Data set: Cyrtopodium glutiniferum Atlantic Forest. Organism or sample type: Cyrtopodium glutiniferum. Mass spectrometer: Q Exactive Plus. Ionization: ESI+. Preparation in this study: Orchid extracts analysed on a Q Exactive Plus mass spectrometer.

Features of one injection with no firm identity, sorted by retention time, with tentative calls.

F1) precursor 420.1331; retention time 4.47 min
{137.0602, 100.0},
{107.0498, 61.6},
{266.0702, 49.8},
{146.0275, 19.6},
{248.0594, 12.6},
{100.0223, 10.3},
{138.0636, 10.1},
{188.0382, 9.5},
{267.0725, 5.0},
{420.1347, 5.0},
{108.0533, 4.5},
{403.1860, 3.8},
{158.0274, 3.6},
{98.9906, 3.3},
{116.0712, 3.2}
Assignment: Ion C17H26NO9S+, likely [M+H]+ of C17H25NO9S; structure open. Confidence 0.89.
Peak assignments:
420.1347: C17H26NO9S+ precursor
266.0702: C9H16NO6S+
248.0594: C9H14NO5S+
188.0382: C7H10NO3S+
146.0275: C5H8NO2S+
137.0602: C8H9O2+
107.0498: C7H7O+
100.0223: C4H6NS+

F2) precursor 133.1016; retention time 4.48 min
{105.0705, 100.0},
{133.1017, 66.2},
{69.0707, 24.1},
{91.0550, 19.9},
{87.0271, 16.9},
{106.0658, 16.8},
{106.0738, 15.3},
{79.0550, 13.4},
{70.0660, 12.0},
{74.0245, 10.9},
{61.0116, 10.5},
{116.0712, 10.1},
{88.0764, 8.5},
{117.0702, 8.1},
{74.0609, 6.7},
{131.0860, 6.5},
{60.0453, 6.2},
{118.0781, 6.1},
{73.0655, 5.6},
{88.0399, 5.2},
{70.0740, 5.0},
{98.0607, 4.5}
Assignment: Precursor loses C2H4 to 105.0705, C3H6 to 91.0550. By mass alone: 131.0860 C10H11+, 117.0702 C9H9+, 105.0705 C8H9+, 91.0550 C7H7+, 79.0550 C6H7+, 69.0707 C5H9+. Often a marker: 91.0550 (benzyl or tropylium); isomers are possible.

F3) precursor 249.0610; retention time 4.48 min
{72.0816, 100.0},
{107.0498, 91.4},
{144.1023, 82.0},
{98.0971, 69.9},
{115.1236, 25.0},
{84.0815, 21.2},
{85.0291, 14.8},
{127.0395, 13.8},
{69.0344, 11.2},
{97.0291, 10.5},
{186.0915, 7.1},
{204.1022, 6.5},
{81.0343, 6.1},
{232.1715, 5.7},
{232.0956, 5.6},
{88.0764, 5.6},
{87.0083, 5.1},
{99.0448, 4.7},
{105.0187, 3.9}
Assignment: By mass alone: 127.0395 C6H7O3+, 97.0291 C5H5O2+, 87.0083 C3H3O3+, 85.0291 C4H5O2+, 81.0343 C5H5O+.

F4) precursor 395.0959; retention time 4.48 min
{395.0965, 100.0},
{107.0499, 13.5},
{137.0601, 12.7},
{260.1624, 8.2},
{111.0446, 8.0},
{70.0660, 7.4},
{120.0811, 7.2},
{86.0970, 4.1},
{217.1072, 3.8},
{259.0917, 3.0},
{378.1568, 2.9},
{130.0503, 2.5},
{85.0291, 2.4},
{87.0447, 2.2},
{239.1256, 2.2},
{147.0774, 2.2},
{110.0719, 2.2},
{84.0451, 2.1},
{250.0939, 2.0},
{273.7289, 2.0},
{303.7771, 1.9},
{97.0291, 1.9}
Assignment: By mass alone: 147.0774 C5H11N2O3+, 130.0503 C5H8NO3+, 120.0811 C8H10N+, 111.0446 C6H7O2+, 110.0719 C5H8N3+, 107.0499 C7H7O+, 97.0291 C5H5O2+, 87.0447 C4H7O2+, 86.0970 C5H12N+, 85.0291 C4H5O2+, 84.0451 C4H6NO+. Often a marker: 120.0811 (phenylalanine immonium), 110.0719 (histidine immonium), 86.0970 (leucine or isoleucine immonium); isomers are possible.

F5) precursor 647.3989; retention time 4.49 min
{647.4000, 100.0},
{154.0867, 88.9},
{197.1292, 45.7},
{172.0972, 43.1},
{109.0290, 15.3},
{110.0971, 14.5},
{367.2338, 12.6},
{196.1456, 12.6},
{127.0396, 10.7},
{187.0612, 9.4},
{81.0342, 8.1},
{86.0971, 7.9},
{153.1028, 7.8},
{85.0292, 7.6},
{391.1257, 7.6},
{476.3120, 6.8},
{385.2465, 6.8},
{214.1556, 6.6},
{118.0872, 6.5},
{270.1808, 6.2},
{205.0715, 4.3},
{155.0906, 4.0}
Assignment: By mass alone: 154.0867 C8H12NO2+, 153.1028 C8H13N2O+, 127.0396 C6H7O3+, 118.0872 C5H12NO2+, 110.0971 C7H12N+, 109.0290 C6H5O2+, 86.0971 C5H12N+, 85.0292 C4H5O2+, 81.0342 C5H5O+.

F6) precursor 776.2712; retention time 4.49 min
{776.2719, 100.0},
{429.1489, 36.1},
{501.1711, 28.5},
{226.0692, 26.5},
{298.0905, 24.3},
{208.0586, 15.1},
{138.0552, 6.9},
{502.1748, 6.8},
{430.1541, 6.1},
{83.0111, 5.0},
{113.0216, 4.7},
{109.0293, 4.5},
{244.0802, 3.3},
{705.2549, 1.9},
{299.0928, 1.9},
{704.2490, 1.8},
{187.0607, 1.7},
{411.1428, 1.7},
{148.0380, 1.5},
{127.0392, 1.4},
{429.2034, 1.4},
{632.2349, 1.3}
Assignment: Ion formula probably C30H47N3NaO19+. Confidence 0.54.
Chance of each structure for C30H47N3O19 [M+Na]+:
CC(=O)NC1C(OC2C3COC(O3)C(NC(C)=O)C2OC(C)C(=O)O)OC(CO)C(OC2OC(CO)C(O)C(OC(C)C(=O)O)C2NC(C)=O)C1O (in silico), p=15%
not listed, p=85%
Peak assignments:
776.2719: C30H47N3NaO19+ precursor
501.1711: C19H30N2NaO12+
244.0802: C8H15NNaO6+
208.0586: C8H11NNaO4+
187.0607: C8H11O5+
148.0380: C6H7NNaO2+
138.0552: C7H8NO2+
127.0392: C6H7O3+
113.0216: C3H6NaO3+
109.0293: C6H5O2+
83.0111: C2H4NaO2+

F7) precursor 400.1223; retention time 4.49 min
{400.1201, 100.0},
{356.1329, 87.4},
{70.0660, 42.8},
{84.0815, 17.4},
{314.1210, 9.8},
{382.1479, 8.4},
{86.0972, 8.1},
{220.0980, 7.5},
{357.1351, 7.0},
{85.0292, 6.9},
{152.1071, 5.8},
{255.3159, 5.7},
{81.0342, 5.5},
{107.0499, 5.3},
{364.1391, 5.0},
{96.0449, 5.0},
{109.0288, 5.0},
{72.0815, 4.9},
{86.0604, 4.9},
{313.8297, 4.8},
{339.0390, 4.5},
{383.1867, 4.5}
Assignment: Precursor loses CO2 to 356.1329. By mass alone: 109.0288 C6H5O2+, 107.0499 C7H7O+, 96.0449 C5H6NO+, 86.0972 C5H12N+, 86.0604 C4H8NO+, 85.0292 C4H5O2+, 84.0815 C5H10N+, 81.0342 C5H5O+, 72.0815 C4H10N+. Often a marker: 84.0815 (lysine or pipecolate immonium); isomers are possible.

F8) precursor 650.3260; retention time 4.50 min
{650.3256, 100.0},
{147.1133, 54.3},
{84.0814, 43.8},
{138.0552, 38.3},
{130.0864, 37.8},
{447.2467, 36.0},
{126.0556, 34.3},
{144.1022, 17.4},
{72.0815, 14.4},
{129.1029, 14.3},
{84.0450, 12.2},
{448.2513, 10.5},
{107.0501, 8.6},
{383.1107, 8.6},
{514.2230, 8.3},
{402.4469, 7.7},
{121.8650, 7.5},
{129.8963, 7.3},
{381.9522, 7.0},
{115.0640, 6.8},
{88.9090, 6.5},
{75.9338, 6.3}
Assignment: Ion formula probably C27H48N5O13+. Confidence 0.51.
Peak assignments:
650.3256: C27H48N5O13+ precursor
147.1133: C6H15N2O2+
144.1022: C7H14NO2+
138.0552: C7H8NO2+
130.0864: C6H12NO2+
129.1029: C6H13N2O+
126.0556: C6H8NO2+
107.0501: C7H7O+
84.0814: C5H10N+
84.0450: C4H6NO+
72.0815: C4H10N+

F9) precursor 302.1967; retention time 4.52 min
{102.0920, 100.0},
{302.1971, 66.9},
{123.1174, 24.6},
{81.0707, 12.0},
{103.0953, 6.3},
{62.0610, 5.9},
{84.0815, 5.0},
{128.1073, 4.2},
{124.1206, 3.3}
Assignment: [M+H]+ of C15H27NO5; best candidate, uncertain: CC1(C)CC(OC(=O)CCC(=O)O)CC(C)(C)N1CCO. Confidence 0.53.
Chance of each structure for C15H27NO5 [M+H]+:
CC1(C)CC(OC(=O)CCC(=O)O)CC(C)(C)N1CCO, p=53%
CC1(C)CC(O)CC(C)(C)N1CCOC(=O)CCC(=O)O, p=5%
CCON1C(C)(C)CC(OC(=O)CCC(=O)O)CC1(C)C, p=4%
CC(O)N1C(C)(C)CC(OC(=O)CCC(=O)O)CC1(C)C, p=3%
not listed, p=35%
Peak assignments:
302.1971: C15H28NO5+ precursor
128.1073: C7H14NO+
123.1174: C9H15+
102.0920: C5H12NO+
84.0815: C5H10N+
81.0707: C6H9+
62.0610: C2H8NO+

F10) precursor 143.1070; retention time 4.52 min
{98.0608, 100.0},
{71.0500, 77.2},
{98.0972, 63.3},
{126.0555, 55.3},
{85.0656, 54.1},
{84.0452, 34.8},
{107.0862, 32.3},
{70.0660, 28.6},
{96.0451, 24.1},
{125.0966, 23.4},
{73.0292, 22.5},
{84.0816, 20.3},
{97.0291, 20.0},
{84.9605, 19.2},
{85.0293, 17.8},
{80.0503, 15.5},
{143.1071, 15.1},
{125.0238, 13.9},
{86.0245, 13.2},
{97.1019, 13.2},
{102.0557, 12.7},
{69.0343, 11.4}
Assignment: Precursor loses H2O to 125.0966, 2 H2O to 107.0862, CH2O2 to 97.1019. By mass alone: 125.0966 C8H13O+, 98.0972 C6H12N+, 98.0608 C5H8NO+, 97.1019 C7H13+, 85.0656 C5H9O+, 85.0293 C4H5O2+, 84.0816 C5H10N+, 84.0452 C4H6NO+, 73.0292 C3H5O2+, 71.0500 C4H7O+, 70.0660 C4H8N+, 69.0343 C4H5O+. Often a marker: 84.0816 (lysine or pipecolate immonium), 84.0452 (glutamate or glutamine fragment), 70.0660 (proline immonium); isomers are possible.

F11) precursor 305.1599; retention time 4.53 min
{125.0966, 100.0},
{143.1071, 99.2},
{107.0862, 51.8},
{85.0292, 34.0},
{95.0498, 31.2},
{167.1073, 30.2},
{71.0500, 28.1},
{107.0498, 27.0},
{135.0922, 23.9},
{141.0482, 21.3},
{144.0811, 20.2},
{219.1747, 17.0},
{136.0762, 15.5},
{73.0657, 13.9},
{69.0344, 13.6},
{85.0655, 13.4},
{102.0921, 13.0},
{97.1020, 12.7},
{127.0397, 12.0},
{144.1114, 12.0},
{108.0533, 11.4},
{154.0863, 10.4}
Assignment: Ion formula probably C14H25O7+. Confidence 0.65.
Peak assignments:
167.1073: C10H15O2+
143.1071: C8H15O2+
127.0397: C6H7O3+
125.0966: C8H13O+
107.0862: C8H11+
107.0498: C7H7O+
97.1020: C7H13+
95.0498: C6H7O+
85.0655: C5H9O+
85.0292: C4H5O2+
73.0657: C4H9O+
71.0500: C4H7O+
69.0344: C4H5O+

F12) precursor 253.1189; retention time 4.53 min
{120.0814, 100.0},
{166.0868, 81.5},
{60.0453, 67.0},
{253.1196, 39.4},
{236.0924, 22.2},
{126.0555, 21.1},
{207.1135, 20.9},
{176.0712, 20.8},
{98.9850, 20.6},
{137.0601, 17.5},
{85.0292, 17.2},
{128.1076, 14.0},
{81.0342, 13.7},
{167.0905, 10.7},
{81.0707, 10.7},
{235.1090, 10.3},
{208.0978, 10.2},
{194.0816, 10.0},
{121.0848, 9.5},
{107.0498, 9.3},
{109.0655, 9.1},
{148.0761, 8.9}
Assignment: [M+H]+ of C12H16N2O4; probably Ser-phe, NC(CO)C(=O)NC(Cc1ccccc1)C(=O)O or a near isomer. Likely class: Carboxylic acids and derivatives. Confidence 0.75.
Chance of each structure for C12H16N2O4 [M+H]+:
Ser-phe, NC(CO)C(=O)NC(Cc1ccccc1)C(=O)O, p=75%
not listed, p=25%
Peak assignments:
253.1196: C12H17N2O4+ precursor
236.0924: C12H14NO4+ loss of NH3
235.1090: C12H15N2O3+ loss of H2O
208.0978: C11H14NO3+ loss of CH3NO
207.1135: C11H15N2O2+ loss of CH2O2
194.0816: C10H12NO3+ loss of C2H5NO
176.0712: C10H10NO2+ loss of C2H7NO2
166.0868: C9H12NO2+ loss of C3H5NO2
148.0761: C9H10NO+
137.0601: C8H9O2+
128.1076: C7H14NO+
126.0555: C6H8NO2+
120.0814: C8H10N+
109.0655: C7H9O+
107.0498: C7H7O+
85.0292: C4H5O2+
81.0707: C6H9+
81.0342: C5H5O+
60.0453: C2H6NO+

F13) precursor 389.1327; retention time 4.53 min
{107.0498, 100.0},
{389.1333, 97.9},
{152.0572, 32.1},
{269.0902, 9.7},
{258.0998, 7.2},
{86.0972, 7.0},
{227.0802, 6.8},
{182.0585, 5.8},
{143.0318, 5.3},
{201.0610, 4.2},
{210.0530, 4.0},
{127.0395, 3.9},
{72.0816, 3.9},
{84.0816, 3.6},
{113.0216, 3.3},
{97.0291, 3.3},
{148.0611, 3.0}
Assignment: Ion formula probably C17H22N2NaO7+. This ion alone may not settle the call. Confidence 0.77.
Peak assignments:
389.1333: C17H22N2NaO7+ precursor
269.0902: C13H14N2NaO3+
227.0802: C11H12N2NaO2+
182.0585: C10H9NNaO+
143.0318: C4H8NaO4+
107.0498: C7H7O+
86.0972: C5H12N+

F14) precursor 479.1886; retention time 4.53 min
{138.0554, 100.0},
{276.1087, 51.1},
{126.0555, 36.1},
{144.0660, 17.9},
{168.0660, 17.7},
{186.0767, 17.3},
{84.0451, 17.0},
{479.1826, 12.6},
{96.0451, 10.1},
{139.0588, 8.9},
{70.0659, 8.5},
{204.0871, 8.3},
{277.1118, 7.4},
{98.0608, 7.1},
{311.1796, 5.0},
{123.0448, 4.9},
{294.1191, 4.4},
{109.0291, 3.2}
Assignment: [M+H-H2O]+ of C19H32N2O13; probably (NAG)(NAM)-None, CC(=O)NC1C(OC2C(CO)OC(O)C(NC(C)=O)C2OC(C)C(=O)O)OC(CO)C(O)C1O or a near isomer. Likely class: Organooxygen compounds. Confidence 0.78.
Chance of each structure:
(NAG)(NAM)-None, CC(=O)NC1C(OC2C(CO)OC(O)C(NC(C)=O)C2OC(C)C(=O)O)OC(CO)C(O)C1O as [M+H-H2O]+, p=23%
(NAG)(anNAM)-None, CC(=O)NC1C(OC2C3COC(O3)C(NC(C)=O)C2OC(C)C(=O)O)OC(CO)C(O)C1O as [M+H]+, p=7%
beta-MurNAc-(1->4)-GlcpNAc, CC(=O)NC1C(O)OC(CO)C(OC2OC(CO)C(O)C(OC(C)C(=O)O)C2NC(C)=O)C1O as [M+H-H2O]+, p=7%
CC(=O)NC1C(OC(=O)C(C)OC2C(O)C(CO)OC(O)C2NC(C)=O)OC(CO)C(O)C1O as [M+H-H2O]+, p=3%
not listed, p=60%
Peak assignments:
294.1191: C11H20NO8+
276.1087: C11H18NO7+
204.0871: C8H14NO5+
186.0767: C8H12NO4+
168.0660: C8H10NO3+
144.0660: C6H10NO3+
138.0554: C7H8NO2+
126.0555: C6H8NO2+
123.0448: C7H7O2+
98.0608: C5H8NO+
96.0451: C5H6NO+
84.0451: C4H6NO+
70.0659: C4H8N+

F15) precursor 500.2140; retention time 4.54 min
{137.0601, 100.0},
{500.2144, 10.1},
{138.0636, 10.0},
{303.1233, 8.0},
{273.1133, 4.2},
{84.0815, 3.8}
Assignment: Tentatively COc1cc(C(CO)C(O)c2ccc(OC3OC(CO)C(O)C(O)C3O)c(OC)c2)ccc1O or a related isomer (C23H30O11, [M+NH4]+). Confidence 0.50.
Chance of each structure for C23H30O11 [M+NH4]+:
Hovetrichoside A, COc1cc(C(CO)C(OC2OC(CO)C(O)C(O)C2O)c2ccc(O)c(OC)c2)ccc1O, p=12%
COc1cc(C(CO)C(O)c2ccc(OC3OC(CO)C(O)C(O)C3O)c(OC)c2)ccc1O, p=11%
not listed, p=77%
Peak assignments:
500.2144: C23H34NO11+ precursor
273.1133: C16H17O4+
137.0601: C8H9O2+

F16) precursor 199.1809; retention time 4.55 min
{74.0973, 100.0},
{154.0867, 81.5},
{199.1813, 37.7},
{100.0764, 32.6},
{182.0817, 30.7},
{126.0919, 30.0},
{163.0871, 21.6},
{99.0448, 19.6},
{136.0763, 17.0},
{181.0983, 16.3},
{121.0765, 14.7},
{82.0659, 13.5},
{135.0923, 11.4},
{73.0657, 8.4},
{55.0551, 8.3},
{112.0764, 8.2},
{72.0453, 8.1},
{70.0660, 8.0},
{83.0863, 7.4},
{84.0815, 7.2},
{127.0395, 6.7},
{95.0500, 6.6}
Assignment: Ion formula C11H23N2O+; adduct and structure open. A better scan would help confirm this.

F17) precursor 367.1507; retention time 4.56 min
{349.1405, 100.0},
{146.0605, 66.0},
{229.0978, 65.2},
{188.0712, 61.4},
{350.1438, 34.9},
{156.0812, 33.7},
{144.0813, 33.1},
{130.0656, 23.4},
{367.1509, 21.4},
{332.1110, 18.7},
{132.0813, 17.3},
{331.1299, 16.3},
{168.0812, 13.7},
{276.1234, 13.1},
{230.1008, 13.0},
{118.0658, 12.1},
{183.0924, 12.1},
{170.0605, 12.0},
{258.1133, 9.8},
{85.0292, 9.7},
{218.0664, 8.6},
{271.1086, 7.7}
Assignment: [M+H]+ of C17H22N2O7; best candidate, uncertain: 1-beta-D-Glucopyranosyl-L-tryptophan, NC(Cc1cn(C2OC(CO)C(O)C(O)C2O)c2ccccc12)C(=O)O. Likely class: Nucleoside and nucleotide analogues. Confidence 0.57.
Chance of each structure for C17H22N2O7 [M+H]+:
1-beta-D-Glucopyranosyl-L-tryptophan, NC(Cc1cn(C2OC(CO)C(O)C(O)C2O)c2ccccc12)C(=O)O, p=57%
Tryptophan 2-C-mannoside, NC(Cc1c(C2OC(CO)C(O)C(O)C2O)[nH]c2ccccc12)C(=O)O, p=9%
not listed, p=34%
Peak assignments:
367.1509: C17H23N2O7+ precursor
349.1405: C17H21N2O6+ loss of H2O
331.1299: C17H19N2O5+ loss of 2 H2O
271.1086: C15H15N2O3+ loss of C2H8O4
258.1133: C15H16NO3+
229.0978: C13H13N2O2+
218.0664: C8H12NO6+
188.0712: C11H10NO2+
183.0924: C12H11N2+
170.0605: C11H8NO+
168.0812: C12H10N+
156.0812: C11H10N+
146.0605: C9H8NO+
144.0813: C10H10N+
132.0813: C9H10N+
130.0656: C9H8N+
118.0658: C8H8N+
85.0292: C4H5O2+

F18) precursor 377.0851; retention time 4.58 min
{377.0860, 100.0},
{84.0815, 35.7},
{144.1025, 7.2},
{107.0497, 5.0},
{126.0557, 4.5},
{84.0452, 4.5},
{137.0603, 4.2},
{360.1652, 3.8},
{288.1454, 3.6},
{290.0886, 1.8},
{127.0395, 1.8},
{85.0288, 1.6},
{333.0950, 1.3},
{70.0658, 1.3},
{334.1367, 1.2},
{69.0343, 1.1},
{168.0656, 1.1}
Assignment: By mass alone: 144.1025 C7H14NO2+, 127.0395 C6H7O3+, 126.0557 C6H8NO2+, 107.0497 C7H7O+, 84.0815 C5H10N+, 84.0452 C4H6NO+. Often a marker: 84.0815 (lysine or pipecolate immonium); isomers are possible.

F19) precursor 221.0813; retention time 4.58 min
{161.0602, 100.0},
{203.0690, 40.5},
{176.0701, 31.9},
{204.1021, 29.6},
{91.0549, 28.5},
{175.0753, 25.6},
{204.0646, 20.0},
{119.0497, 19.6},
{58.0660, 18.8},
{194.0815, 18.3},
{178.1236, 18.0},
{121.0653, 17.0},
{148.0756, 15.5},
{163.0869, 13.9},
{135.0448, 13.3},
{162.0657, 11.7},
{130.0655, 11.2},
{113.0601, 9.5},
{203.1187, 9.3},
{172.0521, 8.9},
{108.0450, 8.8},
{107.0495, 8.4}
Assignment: Ion formula C12H13O4+; adduct and structure open.

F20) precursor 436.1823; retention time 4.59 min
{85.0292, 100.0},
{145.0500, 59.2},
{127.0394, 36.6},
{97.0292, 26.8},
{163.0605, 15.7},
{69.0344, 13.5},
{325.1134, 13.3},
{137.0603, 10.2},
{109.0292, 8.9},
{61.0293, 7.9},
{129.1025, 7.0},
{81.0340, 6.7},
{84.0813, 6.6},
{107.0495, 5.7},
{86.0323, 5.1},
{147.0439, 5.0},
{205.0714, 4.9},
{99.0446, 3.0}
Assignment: Tentatively OCC1OC(OC2C(CO)OC(Oc3ccccc3)C(O)C2O)C(O)C(O)C1O or a related isomer (C18H26O11, [M+NH4]+). Likely class: Phenol ethers. Confidence 0.51.
Chance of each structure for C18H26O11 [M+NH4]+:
OCC1OC(OC2C(Oc3ccccc3)OC(CO)C(O)C2O)C(O)C(O)C1O, p=23%
OCC1OC(OC2C(CO)OC(Oc3ccccc3)C(O)C2O)C(O)C(O)C1O, p=18%
not listed, p=59%
Peak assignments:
205.0714: C8H13O6+
163.0605: C6H11O5+
147.0439: C9H7O2+
145.0500: C6H9O4+
137.0603: C8H9O2+
127.0394: C6H7O3+
109.0292: C6H5O2+
107.0495: C7H7O+
97.0292: C5H5O2+
85.0292: C4H5O2+
81.0340: C5H5O+
69.0344: C4H5O+
61.0293: C2H5O2+

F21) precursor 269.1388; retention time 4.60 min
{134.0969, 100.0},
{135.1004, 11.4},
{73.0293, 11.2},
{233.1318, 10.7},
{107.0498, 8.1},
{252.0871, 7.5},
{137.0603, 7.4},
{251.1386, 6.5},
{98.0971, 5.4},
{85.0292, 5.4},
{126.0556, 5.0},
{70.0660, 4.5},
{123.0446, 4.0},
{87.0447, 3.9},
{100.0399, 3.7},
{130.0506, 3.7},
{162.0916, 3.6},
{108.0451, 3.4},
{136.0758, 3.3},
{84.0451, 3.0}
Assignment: Ion formula probably C14H21O5+. This spectrum alone may not be enough to confirm it. Some main peaks are unassigned, so the spectrum may be mixed.

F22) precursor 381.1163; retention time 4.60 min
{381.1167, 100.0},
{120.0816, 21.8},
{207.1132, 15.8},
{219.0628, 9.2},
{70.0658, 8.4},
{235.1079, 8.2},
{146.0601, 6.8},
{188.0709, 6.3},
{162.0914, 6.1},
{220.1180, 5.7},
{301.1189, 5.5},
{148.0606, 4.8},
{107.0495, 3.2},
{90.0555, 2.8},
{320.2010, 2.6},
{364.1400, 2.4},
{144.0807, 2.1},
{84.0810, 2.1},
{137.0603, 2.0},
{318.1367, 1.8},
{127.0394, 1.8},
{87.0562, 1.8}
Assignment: Tentative formulas, best first: C14H17N6O7+ 0.17. Precursor loses C6H10O5 to 219.0628. By mass alone: 137.0603 C8H9O2+, 127.0394 C6H7O3+, 120.0816 C8H10N+, 107.0495 C7H7O+, 90.0555 C3H8NO2+, 87.0562 C3H7N2O+, 84.0810 C5H10N+, 70.0658 C4H8N+. Often a marker: 120.0816 (phenylalanine immonium), 70.0658 (proline immonium); isomers are possible.
